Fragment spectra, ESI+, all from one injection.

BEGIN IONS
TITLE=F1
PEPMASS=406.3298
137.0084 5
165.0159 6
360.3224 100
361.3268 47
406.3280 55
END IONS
Ion formula probably C25H44NO3+. A better scan would help confirm this. Confidence 0.82. RT = 512 s.
Candidates for C25H43NO3 [M+H]+, with the chance of each: 2-amino-3-(4-hexadecoxyphenyl)propanoic acid, CCCCCCCCCCCCCCCCOc1ccc(CC(N)C(=O)O)cc1 0.20; 2-(1-methyl-4-octadecanoylpyrrol-2-yl)acetic acid, CCCCCCCCCCCCCCCCCC(=O)c1cc(CC(=O)O)n(C)c1 0.05; 2-(hexadecylamino)-3-(4-hydroxyphenyl)propanoic acid, CCCCCCCCCCCCCCCCNC(Cc1ccc(O)cc1)C(=O)O 0.03; none of these 0.72
Annotated peaks: 406.3280 C25H44NO3+ (precursor); 360.3224 C24H42NO+ (loss of CH2O2)

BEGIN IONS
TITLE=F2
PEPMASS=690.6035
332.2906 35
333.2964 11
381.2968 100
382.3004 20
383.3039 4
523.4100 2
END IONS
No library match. Formula candidates: C43H80NO5+ (69% of fragment height). The first would be C43H76O5 as [M+NH4]+. RT = 520 s

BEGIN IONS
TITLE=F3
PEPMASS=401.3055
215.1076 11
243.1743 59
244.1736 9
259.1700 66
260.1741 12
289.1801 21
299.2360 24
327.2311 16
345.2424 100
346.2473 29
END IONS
Likely formula C26H40O3 ([M+H]+, ion C26H41O3+). Confidence 0.84. RT = 523 s.
Annotated peaks: 345.2424 C22H33O3+ (loss of C4H8); 327.2311 C22H31O2+ (loss of C4H10O); 299.2360 C21H31O+ (loss of C5H10O2); 289.1801 C18H25O3+ (loss of C8H16); 259.1700 C17H23O2+ (loss of C9H18O); 243.1743 C17H23O+ (loss of C9H18O2)

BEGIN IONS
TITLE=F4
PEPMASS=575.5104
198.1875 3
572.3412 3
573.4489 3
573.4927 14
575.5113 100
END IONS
Composition C34H68N2NaO3+; not identified further. Another ion of the same compound would help confirm this. RT = 564 s

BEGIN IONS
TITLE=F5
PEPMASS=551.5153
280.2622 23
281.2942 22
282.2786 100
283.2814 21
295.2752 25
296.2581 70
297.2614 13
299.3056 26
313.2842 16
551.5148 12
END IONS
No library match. Formula candidates: C34H67N2O3+ (76% of fragment height). The first would be C34H66N2O3 as [M+H]+. Assuming C34H67N2O3+: peaks explained: 313.2842 C18H37N2O2+, 299.3056 C18H39N2O+, 296.2581 C18H34NO2+, 295.2752 C18H35N2O+, 282.2786 C18H36NO+, 281.2942 C18H37N2+, 280.2622 C18H34NO+. RT = 572 s

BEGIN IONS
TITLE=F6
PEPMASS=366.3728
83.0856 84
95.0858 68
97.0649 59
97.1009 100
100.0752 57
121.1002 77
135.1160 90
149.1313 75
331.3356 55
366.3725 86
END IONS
Tentatively the lipid FA 24:1 amide (C24H47NO, [M+H]+). Confidence 0.54. RT = 589 s.
Annotated peaks: 366.3725 C24H48NO+ (precursor); 331.3356 C24H43+ (loss of H2O + NH3); 149.1313 C11H17+; 135.1160 C10H15+; 121.1002 C9H13+; 100.0752 C5H10NO+; 97.1009 C7H13+; 97.0649 C6H9O+; 95.0858 C7H11+; 83.0856 C6H11+

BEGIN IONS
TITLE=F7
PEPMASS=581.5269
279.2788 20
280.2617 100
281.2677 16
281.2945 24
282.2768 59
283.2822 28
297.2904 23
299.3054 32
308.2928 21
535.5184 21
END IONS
Ion formula probably C35H69N2O4+. Confidence 0.72. RT = 591 s.
Annotated peaks: 535.5184 C34H67N2O2+ (loss of CH2O2); 308.2928 C20H38NO+; 299.3054 C18H39N2O+; 297.2904 C18H37N2O+; 282.2768 C18H36NO+; 281.2945 C18H37N2+; 280.2617 C18H34NO+; 279.2788 C18H35N2+

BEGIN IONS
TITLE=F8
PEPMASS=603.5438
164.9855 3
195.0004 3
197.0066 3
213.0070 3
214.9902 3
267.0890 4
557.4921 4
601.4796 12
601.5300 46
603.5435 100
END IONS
Composition C36H72N2NaO3+; not identified further. Another ion of the same compound would help confirm this. RT = 595 s

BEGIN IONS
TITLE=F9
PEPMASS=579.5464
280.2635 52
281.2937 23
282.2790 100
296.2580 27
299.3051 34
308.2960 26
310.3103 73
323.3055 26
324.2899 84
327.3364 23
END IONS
Likely formula C36H70N2O3 ([M+H]+, ion C36H71N2O3+). Confidence 0.81. RT = 599 s.
Candidates for C36H70N2O3 [M+H]+, with the chance of each: CCCCCCCCCCCCCCCC(=O)NCCN(C(C)=O)C(=O)CCCCCCCCCCCCCCC (in silico) 0.13; CCCCCCCCCCCCCCCC(=O)N(CCNC(C)=O)C(=O)CCCCCCCCCCCCCCC (in silico) 0.03; none of these 0.84
Annotated peaks: 327.3364 C20H43N2O+; 324.2899 C20H38NO2+; 323.3055 C20H39N2O+; 310.3103 C20H40NO+; 299.3051 C18H39N2O+; 296.2580 C18H34NO2+; 282.2790 C18H36NO+; 281.2937 C18H37N2+; 280.2635 C18H34NO+

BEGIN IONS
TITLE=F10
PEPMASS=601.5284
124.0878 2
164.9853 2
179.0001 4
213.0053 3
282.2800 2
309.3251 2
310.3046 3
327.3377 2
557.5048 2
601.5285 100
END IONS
Ion formula probably C36H70N2NaO3+. Another ion of the same compound would help confirm this. RT = 606 s

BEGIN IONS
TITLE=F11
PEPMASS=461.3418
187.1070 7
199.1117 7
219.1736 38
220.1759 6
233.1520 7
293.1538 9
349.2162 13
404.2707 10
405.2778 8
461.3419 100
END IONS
Ion formula probably C32H45O2+. Confidence 0.63. RT = 612 s.
Candidates for C32H44O2 [M+H]+, with the chance of each: CC(C)(C)C1=CC(=CC=CC=C2C=C(C(C)(C)C)C(=O)C(C(C)(C)C)=C2)C=C(C(C)(C)C)C1=O 0.37; none of these 0.63
Annotated peaks: 405.2778 C28H37O2+ (loss of C4H8); 404.2707 C28H36O2+•; 349.2162 C24H29O2+ (loss of C8H16); 293.1538 C20H21O2+ (loss of C12H24); 233.1520 C15H21O2+; 219.1736 C15H23O+; 199.1117 C14H15O+

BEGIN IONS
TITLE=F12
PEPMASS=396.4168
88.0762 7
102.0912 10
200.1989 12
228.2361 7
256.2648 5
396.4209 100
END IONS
[M+H]+ of C26H53NO; a weak lead is N-tetradecyldodecanamide, CCCCCCCCCCCCCCNC(=O)CCCCCCCCCCC or something close to it. Confidence 0.53. RT = 620 s.
Candidates for C26H53NO [M+H]+, with the chance of each: N-tetradecyldodecanamide, CCCCCCCCCCCCCCNC(=O)CCCCCCCCCCC 0.16; none of these 0.84
Annotated peaks: 396.4209 C26H54NO+ (precursor); 200.1989 C12H26NO+ (loss of C14H28); 102.0912 C5H12NO+; 88.0762 C4H10NO+

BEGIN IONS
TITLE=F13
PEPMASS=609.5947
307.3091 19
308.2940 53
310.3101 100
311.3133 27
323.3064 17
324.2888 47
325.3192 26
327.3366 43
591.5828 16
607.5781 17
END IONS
[M+H]+ of C38H76N2O3; a weak lead is 12-hydroxy-N-[2-(octadecanoylamino)ethyl]octadecanamide, CCCCCCCCCCCCCCCCCC(=O)NCCNC(=O)CCCCCCCCCCC(O)CCCCCC or something close to it. Likely class: Fatty Acyls. Confidence 0.58. RT = 632 s.
Candidates for C38H76N2O3 [M+H]+, with the chance of each: 12-hydroxy-N-[2-(octadecanoylamino)ethyl]octadecanamide, CCCCCCCCCCCCCCCCCC(=O)NCCNC(=O)CCCCCCCCCCC(O)CCCCCC 0.58; none of these 0.42
Annotated peaks: 591.5828 C38H75N2O2+ (loss of H2O); 327.3366 C20H43N2O+; 325.3192 C20H41N2O+; 324.2888 C20H38NO2+; 323.3064 C20H39N2O+; 310.3101 C20H40NO+; 308.2940 C20H38NO+; 307.3091 C20H39N2+

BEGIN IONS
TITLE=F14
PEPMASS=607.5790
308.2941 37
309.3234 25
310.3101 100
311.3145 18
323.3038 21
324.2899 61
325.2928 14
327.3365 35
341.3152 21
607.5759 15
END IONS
Likely formula C38H74N2O3 ([M+H]+, ion C38H75N2O3+). Confidence 0.88. RT = 633 s.
Annotated peaks: 607.5759 C38H75N2O3+ (precursor); 341.3152 C20H41N2O2+; 327.3365 C20H43N2O+; 324.2899 C20H38NO2+; 323.3038 C20H39N2O+; 310.3101 C20H40NO+; 309.3234 C20H41N2+; 308.2941 C20H38NO+

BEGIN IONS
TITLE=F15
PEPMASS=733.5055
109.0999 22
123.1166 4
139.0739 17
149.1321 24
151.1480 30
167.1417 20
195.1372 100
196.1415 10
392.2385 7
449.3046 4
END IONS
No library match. No confident formula. Low-mass fragments fit 151.1480 C11H19+, 149.1321 C11H17+. RT = 634 s

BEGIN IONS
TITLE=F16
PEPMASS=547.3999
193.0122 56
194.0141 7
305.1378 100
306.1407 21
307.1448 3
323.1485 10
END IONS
Likely formula C33H54O6 ([M+H]+, ion C33H55O6+). Likely class: Benzene and substituted derivatives. Confidence 0.98. RT = 651 s.
Candidates for C33H54O6 [M+H]+, with the chance of each: Tris(2-ethylhexyl)trimellitate, CCCCC(CC)COC(=O)c1ccc(C(=O)OCC(CC)CCCC)c(C(=O)OCC(CC)CCCC)c1 0.27; trioctyl benzene-1,2,4-tricarboxylate, CCCCCCCCOC(=O)c1ccc(C(=O)OCCCCCCCC)c(C(=O)OCCCCCCCC)c1 0.19; tris(6-methylheptyl) benzene-1,2,4-tricarboxylate, CC(C)CCCCCOC(=O)c1ccc(C(=O)OCCCCCC(C)C)c(C(=O)OCCCCCC(C)C)c1 0.05; trioctan-2-yl benzene-1,2,4-tricarboxylate, CCCCCCC(C)OC(=O)c1ccc(C(=O)OC(C)CCCCCC)c(C(=O)OC(C)CCCCCC)c1 0.04; none of these 0.45
Annotated peaks: 323.1485 C17H23O6+; 305.1378 C17H21O5+; 193.0122 C9H5O5+

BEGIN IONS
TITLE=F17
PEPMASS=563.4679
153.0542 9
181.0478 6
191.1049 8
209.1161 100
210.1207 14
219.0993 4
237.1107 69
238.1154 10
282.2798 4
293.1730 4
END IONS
Composition C35H63O5+; not identified further. A better scan would help confirm this. Confidence 0.96. RT = 663 s.
Annotated peaks: 293.1730 C17H25O4+; 237.1107 C13H17O4+; 219.0993 C13H15O3+; 209.1161 C12H17O3+; 191.1049 C12H15O2+; 181.0478 C9H9O4+; 153.0542 C8H9O3+

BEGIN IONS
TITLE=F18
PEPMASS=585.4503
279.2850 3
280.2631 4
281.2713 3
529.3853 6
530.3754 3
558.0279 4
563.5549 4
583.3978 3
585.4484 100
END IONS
Composition C35H62NaO5+; not identified further. Another ion of the same compound would help confirm this. RT = 663 s

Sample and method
Instrument: maXis
Method: C18 UHPLC maXis positive
Run type: blank
Data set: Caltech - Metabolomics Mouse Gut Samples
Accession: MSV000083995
